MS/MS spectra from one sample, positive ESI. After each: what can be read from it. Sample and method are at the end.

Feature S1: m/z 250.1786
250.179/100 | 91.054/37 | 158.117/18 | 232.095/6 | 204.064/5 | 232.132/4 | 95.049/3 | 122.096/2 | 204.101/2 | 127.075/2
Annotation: C15H24NO2+; most likely C15H24NO2 as [M]+. No structure assigned. Retention 2.8 min.
Ranked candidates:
21% C[N+](C)(CCCCCC(=O)O)Cc1ccccc1 as [M]+ (in silico)
3% 8-(benzylamino)octanoic acid, O=C(O)CCCCCCCNCc1ccccc1 as [M+H]+
76% other
Peak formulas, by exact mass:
91.054 C7H7+ loss of C8H17NO2
95.049 C6H7O+ loss of C9H17NO
122.096 C8H12N+ loss of C7H12O2
127.075 C7H11O2+ loss of C8H13N
158.117 C8H16NO2+ loss of C7H8
250.179 C15H24NO2+ precursor

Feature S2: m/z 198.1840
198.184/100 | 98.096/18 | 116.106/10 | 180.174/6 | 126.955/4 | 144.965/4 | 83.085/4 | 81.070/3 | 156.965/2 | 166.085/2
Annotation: C12H24NO+; most likely C12H23NO as [M+H]+. No structure assigned. Retention 2.8 min.
Ranked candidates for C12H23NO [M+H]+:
18% 2-(cyclohexylamino)cyclohexan-1-ol, OC1CCCCC1NC1CCCCC1
82% other
Peak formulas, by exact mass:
81.070 C6H9+ loss of C6H15NO
83.085 C6H11+ loss of C6H13NO
98.096 C6H12N+ loss of C6H12O
116.106 C6H14NO+ loss of C6H10
180.174 C12H22N+ loss of H2O
198.184 C12H24NO+ precursor

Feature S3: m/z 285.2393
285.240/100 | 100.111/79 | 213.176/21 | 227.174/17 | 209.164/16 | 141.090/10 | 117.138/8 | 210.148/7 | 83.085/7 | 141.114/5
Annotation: Small ions: 83.085 C6H11+. Retention 2.9 min.

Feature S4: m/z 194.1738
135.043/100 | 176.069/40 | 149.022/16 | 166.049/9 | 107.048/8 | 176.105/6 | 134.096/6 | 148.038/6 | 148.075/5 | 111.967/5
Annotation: Unassigned. Retention 2.9 min.

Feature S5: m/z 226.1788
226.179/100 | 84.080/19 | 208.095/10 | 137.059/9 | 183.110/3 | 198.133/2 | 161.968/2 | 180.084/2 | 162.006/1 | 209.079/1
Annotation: Best ion formula, uncertain: C13H24NO2+. Retention 2.9 min.

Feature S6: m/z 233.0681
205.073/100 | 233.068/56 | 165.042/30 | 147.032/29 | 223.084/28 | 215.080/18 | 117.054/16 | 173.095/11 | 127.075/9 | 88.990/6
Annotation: Likely calcium adduct ion: CaC8H17O5+. Retention 2.9 min.

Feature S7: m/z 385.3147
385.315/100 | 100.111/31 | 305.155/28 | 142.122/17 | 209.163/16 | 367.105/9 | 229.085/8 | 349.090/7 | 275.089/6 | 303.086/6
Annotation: Composition C20H41N4O3+; not identified further. A better scan would help confirm this. Retention 2.9 min.

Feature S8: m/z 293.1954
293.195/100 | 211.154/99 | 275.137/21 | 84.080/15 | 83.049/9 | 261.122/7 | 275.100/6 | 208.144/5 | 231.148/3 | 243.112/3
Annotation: Small ions: 84.080 C5H10N+, 83.049 C5H7O+. Formula candidates: C15H25N4O2+ (56% of fragment height). Retention 2.9 min.

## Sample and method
Source given for the study: environmental samples
Instrument: Q Exactive
Preparation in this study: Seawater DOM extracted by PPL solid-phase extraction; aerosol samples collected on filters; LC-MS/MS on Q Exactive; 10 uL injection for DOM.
Setting: BEAST 2018 mesocosm experiment
Material: seawater dissolved organic matter
Extract: PPL solid-phase extraction
Bloom: 3
Dataset: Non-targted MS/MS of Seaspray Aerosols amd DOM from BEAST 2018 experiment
